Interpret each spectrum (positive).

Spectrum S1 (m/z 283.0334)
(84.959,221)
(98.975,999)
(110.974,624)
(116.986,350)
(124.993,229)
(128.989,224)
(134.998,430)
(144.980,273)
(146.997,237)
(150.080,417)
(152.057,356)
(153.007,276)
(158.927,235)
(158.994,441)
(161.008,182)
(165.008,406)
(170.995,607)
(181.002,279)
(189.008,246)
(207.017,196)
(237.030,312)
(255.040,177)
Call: Precursor loses CO to 255.040. No formula scored well. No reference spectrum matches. It comes off at 0.3 min.

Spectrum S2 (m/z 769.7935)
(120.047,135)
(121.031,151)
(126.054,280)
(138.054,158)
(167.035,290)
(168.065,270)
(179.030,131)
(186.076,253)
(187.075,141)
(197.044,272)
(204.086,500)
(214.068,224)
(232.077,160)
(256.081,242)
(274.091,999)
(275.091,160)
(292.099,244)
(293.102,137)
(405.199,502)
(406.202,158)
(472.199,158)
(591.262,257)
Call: No formula scored well. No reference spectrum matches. It comes off at 0.6 min.

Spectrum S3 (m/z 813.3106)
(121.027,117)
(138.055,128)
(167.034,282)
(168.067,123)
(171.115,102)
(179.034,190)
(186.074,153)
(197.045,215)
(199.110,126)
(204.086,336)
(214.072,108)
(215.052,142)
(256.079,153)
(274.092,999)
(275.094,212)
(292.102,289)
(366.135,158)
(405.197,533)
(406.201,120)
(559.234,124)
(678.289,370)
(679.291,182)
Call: By mass alone: 138.055 C7H8NO2+. No formula scored well. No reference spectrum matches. It comes off at 0.6 min.

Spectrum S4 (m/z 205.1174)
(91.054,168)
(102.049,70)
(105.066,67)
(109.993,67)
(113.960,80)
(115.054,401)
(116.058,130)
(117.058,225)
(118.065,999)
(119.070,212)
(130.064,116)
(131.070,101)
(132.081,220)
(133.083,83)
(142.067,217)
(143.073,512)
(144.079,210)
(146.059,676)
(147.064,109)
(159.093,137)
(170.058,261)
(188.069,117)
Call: No formula scored well. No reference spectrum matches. It comes off at 1.1 min.

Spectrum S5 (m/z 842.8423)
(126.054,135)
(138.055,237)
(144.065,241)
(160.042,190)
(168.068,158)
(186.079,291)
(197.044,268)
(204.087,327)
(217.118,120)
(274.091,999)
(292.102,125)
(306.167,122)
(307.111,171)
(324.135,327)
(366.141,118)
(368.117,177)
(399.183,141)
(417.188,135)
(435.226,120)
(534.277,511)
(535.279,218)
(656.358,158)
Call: By mass alone: 144.065 C6H10NO3+. No formula scored well. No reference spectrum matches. It comes off at 1.6 min.

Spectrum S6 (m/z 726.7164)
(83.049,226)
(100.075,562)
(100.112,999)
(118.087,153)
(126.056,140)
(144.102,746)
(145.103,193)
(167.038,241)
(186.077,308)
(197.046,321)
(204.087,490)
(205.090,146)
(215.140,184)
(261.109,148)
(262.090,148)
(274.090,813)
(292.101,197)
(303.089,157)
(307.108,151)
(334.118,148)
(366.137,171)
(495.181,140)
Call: By mass alone: 144.102 C7H14NO2+, 118.087 C5H12NO2+, 100.112 C6H14N+. No formula scored well. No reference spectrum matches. It comes off at 1.6 min.

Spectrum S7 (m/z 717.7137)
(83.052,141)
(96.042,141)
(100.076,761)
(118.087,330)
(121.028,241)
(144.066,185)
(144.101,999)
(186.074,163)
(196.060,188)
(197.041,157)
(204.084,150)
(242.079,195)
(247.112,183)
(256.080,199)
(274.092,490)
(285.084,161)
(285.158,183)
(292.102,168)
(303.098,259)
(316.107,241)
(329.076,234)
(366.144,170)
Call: By mass alone: 144.066 C6H10NO3+, 100.076 C5H10NO+. No formula scored well. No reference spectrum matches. It comes off at 1.7 min.

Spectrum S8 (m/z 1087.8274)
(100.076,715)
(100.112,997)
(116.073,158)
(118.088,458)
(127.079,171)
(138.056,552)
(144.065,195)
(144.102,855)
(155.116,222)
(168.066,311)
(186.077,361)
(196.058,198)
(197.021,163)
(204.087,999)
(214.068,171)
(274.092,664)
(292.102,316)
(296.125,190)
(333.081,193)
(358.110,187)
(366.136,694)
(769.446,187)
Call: By mass alone: 168.066 C8H10NO3+, 144.065 C6H10NO3+, 100.112 C6H14N+, 100.076 C5H10NO+. No formula scored well. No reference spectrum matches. It comes off at 1.8 min.

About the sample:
Source: Mus musculus
Acquired on: impact
Genotype: ApoE knockout
Material: feces
Data set: ApoE-Knockout Mice Hypoxia Antibiotics
Tags: Fecal, Mouse, Hypoxia
MassIVE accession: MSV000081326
